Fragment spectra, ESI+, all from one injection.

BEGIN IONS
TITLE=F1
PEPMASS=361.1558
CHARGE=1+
302.142 100 C20H18N2O+•
271.124 35 C19H15N2+ (C3H6O3 lost)
273.140 25 C19H17N2+ (C3H4O3 lost)
301.134 22 C20H17N2O+ (C2H4O2 lost)
284.067 18
286.125 11
303.147 11
316.134 8 C21H18NO2+ (CH3NO lost)
202.252 8
143.892 7
298.124 7 C21H16NO+ (CH5NO2 lost)
325.134 7 C22H17N2O+ (2 H2O lost)
297.139 6 C21H17N2+ (CH2O2 + H2O lost)
335.212 6
END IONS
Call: Ion formula probably C22H21N2O3+. Estimated probability 0.58. Observed at 1102 s.

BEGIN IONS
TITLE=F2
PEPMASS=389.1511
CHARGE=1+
361.156 100 C22H21N2O3+ (CO lost)
362.159 24
345.161 14 C22H21N2O2+ (CO2 lost)
302.143 12 C20H18N2O+•
343.146 7 C22H19N2O2+ (CH2O2 lost)
273.140 6 C19H17N2+
284.066 4
260.108 4
301.135 4
344.129 3
232.114 3
234.129 3
346.165 3
202.251 3
END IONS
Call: Ion formula probably C23H21N2O4+. Likely class: Camptothecins. Estimated probability 0.78. Observed at 1102 s.

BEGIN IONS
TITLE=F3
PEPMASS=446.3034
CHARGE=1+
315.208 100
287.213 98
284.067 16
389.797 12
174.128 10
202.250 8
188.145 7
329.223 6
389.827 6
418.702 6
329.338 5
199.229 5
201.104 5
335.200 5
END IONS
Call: Fragments with one fitting formula: 174.128 C12H16N+. Tentative formulas, best first: C25H40N3O4+, score 0.17. Observed at 1147 s.

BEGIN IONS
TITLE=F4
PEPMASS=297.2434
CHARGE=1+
261.222 100 C18H29O+ (2 H2O lost)
243.212 33 C18H27+ (3 H2O lost)
284.068 24
202.252 16
173.174 13
136.063 12
252.138 10
257.160 9
147.118 9 C11H15+
95.086 9 C7H11+
135.117 9 C10H15+
140.162 9
173.133 9
212.937 8
END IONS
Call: Ion C18H33O3+, likely [M+H]+ of C18H32O3; structure open. Estimated probability 0.79. Observed at 1170 s.

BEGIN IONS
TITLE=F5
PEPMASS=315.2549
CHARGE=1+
279.233 100 C18H31O2+ (2 H2O lost)
280.236 25
289.062 14
284.068 12
281.101 10
202.251 8
257.072 6
257.109 6
199.210 6
135.061 5
202.201 4
228.745 4
200.016 4
312.020 4
END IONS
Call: Ion C18H35O4+, likely [M+H]+ of C18H34O4; structure open. This scan alone may not settle the call. Estimated probability 0.80. Observed at 1176 s.

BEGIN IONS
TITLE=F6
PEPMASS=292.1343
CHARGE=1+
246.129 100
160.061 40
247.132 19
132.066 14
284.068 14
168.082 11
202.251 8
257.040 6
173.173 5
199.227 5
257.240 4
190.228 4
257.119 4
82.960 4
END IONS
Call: Neutral losses: CH2O2 to 246.129. Fragments with one fitting formula: 168.082 C12H10N+, 132.066 C5H10NO3+. Observed at 1182 s.

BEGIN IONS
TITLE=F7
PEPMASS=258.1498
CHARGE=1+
212.144 100 C15H18N+ (CH2O2 lost)
156.081 30 C11H10N+
213.147 13
202.257 11
202.087 10 C12H12NO2+ (C4H8 lost)
250.029 7
89.892 6
103.941 6
229.154 6
125.926 6
61.027 5
173.173 5
202.207 5
110.047 5
END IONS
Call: Ion C16H20NO2+, likely [M+H]+ of C16H19NO2; structure open. Likely class: Carboxylic acids and derivatives. This scan alone may not settle the call. Estimated probability 0.92. Observed at 1222 s.
Ranked candidates for C16H19NO2 [M+H]+: 14% 4-methyl-2-(naphthalen-2-ylamino)pentanoic acid, CC(C)CC(Nc1ccc2ccccc2c1)C(=O)O; 86% other

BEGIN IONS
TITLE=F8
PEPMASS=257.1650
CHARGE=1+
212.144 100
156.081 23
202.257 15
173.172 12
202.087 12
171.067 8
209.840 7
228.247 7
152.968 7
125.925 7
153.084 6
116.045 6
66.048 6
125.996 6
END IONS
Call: Neutral losses: CH3NO to 212.144. Fragments with one fitting formula: 156.081 C11H10N+. Tentative formulas, best first: C16H21N2O+, score 0.20. Observed at 1224 s.

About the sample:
Species named by the depositors: Actinobacteria
Data set: Awakening ancient polar Actinobacteria: diversity, evolution and specialized metabolite potential
